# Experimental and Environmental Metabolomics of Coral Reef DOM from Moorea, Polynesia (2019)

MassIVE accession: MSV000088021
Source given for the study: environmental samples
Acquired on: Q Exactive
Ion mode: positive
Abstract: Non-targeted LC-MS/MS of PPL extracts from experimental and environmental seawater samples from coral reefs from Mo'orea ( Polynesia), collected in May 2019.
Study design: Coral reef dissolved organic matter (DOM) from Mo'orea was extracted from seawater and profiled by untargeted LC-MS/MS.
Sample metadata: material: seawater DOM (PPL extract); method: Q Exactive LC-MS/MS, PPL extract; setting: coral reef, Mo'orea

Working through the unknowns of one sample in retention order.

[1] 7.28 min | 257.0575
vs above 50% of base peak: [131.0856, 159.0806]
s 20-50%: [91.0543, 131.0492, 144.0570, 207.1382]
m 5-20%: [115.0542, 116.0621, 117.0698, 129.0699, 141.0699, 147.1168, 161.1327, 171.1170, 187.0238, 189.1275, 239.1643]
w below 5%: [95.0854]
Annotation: Best ion formula, uncertain: C11H14O5P+.
Annotated peaks: m/z 91.0543 C7H7+; m/z 95.0854 C7H11+; m/z 115.0542 C9H7+; m/z 117.0698 C9H9+; m/z 129.0699 C10H9+; m/z 131.0492 C9H7O+; m/z 131.0856 C10H11+; m/z 141.0699 C11H9+; m/z 144.0570 C10H8O+•; m/z 159.0806 C11H11O+

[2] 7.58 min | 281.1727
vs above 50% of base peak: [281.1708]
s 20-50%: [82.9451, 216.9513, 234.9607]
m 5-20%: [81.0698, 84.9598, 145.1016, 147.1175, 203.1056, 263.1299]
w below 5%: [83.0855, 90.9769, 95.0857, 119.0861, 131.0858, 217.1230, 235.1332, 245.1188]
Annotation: Low-mass fragments fit 95.0857 C7H11+, 83.0855 C6H11+, 81.0698 C6H9+.

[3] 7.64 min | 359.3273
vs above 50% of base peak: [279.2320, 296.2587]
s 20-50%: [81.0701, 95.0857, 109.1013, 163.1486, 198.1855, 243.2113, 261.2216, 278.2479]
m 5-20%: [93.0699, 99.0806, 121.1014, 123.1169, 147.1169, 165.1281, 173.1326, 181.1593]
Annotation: Best ion formula, uncertain: C20H43N2O3+. The call may need more than this one scan.
Annotated peaks: m/z 81.0701 C6H9+; m/z 93.0699 C7H9+; m/z 95.0857 C7H11+; m/z 99.0806 C6H11O+; m/z 109.1013 C8H13+; m/z 121.1014 C9H13+; m/z 123.1169 C9H15+; m/z 147.1169 C11H15+; m/z 163.1486 C12H19+; m/z 165.1281 C11H17O+; m/z 173.1326 C13H17+; m/z 181.1593 C12H21O+; m/z 198.1855 C12H24NO+; m/z 278.2479 C18H32NO+; m/z 296.2587 C18H34NO2+

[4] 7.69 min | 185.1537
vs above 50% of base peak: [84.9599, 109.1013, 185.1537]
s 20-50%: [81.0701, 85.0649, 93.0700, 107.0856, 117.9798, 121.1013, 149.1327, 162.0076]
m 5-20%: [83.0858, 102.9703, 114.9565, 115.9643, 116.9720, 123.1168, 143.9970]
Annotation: Likely formula C11H20O2 ([M+H]+, ion C11H21O2+).
Annotated peaks: m/z 81.0701 C6H9+; m/z 83.0858 C6H11+; m/z 85.0649 C5H9O+; m/z 93.0700 C7H9+; m/z 107.0856 C8H11+; m/z 109.1013 C8H13+; m/z 121.1013 C9H13+; m/z 123.1168 C9H15+; m/z 149.1327 C11H17+; m/z 185.1537 C11H21O2+ precursor

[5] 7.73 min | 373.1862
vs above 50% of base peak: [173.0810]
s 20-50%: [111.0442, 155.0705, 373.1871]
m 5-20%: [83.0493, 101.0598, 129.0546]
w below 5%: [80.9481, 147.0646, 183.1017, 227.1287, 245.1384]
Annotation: Likely formula C18H28O8 ([M+H]+, ion C18H29O8+).
Annotated peaks: m/z 83.0493 C5H7O+; m/z 101.0598 C5H9O2+; m/z 111.0442 C6H7O2+; m/z 129.0546 C6H9O3+; m/z 155.0705 C8H11O3+; m/z 173.0810 C8H13O4+; m/z 227.1287 C12H19O4+; m/z 245.1384 C12H21O5+; m/z 373.1871 C18H29O8+ precursor
Possible structures for C18H28O8 [M+H]+ (probability): O=C1CCCCC(=O)OCCOC(=O)CCCCC(=O)OCCCCO1 (in silico), p=12%; O=C1CCCCC(=O)OCCCCOC(=O)CCC(=O)OCCCCO1 (in silico), p=3%; something else, p=85%

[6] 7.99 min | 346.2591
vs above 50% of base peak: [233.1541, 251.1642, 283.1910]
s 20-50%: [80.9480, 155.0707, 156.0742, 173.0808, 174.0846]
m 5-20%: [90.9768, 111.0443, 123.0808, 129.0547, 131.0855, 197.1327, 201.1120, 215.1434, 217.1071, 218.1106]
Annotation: Likely formula C18H32O5 ([M+NH4]+, ion C18H36NO5+).
Annotated peaks: m/z 111.0443 C6H7O2+; m/z 123.0808 C8H11O+; m/z 129.0547 C6H9O3+; m/z 131.0855 C10H11+; m/z 155.0707 C8H11O3+; m/z 173.0808 C8H13O4+; m/z 201.1120 C10H17O4+; m/z 215.1434 C15H19O+; m/z 217.1071 C10H17O5+; m/z 233.1541 C15H21O2+; m/z 251.1642 C15H23O3+; m/z 283.1910 C16H27O4+

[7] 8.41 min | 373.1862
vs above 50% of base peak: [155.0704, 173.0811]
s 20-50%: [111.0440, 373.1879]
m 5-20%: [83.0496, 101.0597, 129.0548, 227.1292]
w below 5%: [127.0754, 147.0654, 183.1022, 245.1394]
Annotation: Likely formula C18H28O8 ([M+H]+, ion C18H29O8+).
Annotated peaks: m/z 83.0496 C5H7O+; m/z 101.0597 C5H9O2+; m/z 111.0440 C6H7O2+; m/z 129.0548 C6H9O3+; m/z 147.0654 C6H11O4+; m/z 155.0704 C8H11O3+; m/z 173.0811 C8H13O4+; m/z 373.1879 C18H29O8+ precursor
Possible structures for C18H28O8 [M+H]+ (probability): O=C1CCCCC(=O)OCCOC(=O)CCCCC(=O)OCCCCO1 (in silico), p=12%; O=C1CCCCC(=O)OCCCCOC(=O)CCC(=O)OCCCCO1 (in silico), p=3%; something else, p=85%

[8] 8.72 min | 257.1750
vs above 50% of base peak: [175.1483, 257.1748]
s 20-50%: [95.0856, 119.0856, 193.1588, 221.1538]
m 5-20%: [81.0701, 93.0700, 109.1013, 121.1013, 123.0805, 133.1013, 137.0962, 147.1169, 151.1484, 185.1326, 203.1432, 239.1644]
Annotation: A weak lead: FA 14:2;O2, C14H24O4, [M+H]+.
Annotated peaks: m/z 81.0701 C6H9+; m/z 93.0700 C7H9+; m/z 95.0856 C7H11+; m/z 109.1013 C8H13+; m/z 119.0856 C9H11+; m/z 121.1013 C9H13+; m/z 123.0805 C8H11O+; m/z 133.1013 C10H13+; m/z 137.0962 C9H13O+; m/z 147.1169 C11H15+; m/z 151.1484 C11H19+; m/z 175.1483 C13H19+; m/z 185.1326 C14H17+; m/z 193.1588 C13H21O+; m/z 203.1432 C14H19O+; m/z 221.1538 C14H21O2+; m/z 239.1644 C14H23O3+; m/z 257.1748 C14H25O4+ precursor
